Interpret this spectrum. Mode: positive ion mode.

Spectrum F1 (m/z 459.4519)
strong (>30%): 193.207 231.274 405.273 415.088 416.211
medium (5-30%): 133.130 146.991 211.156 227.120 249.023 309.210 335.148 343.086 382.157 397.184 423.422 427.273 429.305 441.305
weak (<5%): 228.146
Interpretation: Best ion formula, uncertain: C27H59N2O3+. Much of the strong signal is not assigned to this ion. tR 7.9 min.

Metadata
Organism: Tithonia diversifolia
Study design: Plant-insect interaction between Tithonia diversifolia and the butterfly Chlosyne lacinia was profiled by untargeted LC-MS/MS. Extracts of plant leaves and of insect feces, larvae, pupae, butterflies and eggs were compared to follow how plant metabolites are processed.
Method: positive mode, ion trap
Material: leaves
Extract: methanol:water 7:3
Dataset: C.lacinia e T. diversifolia
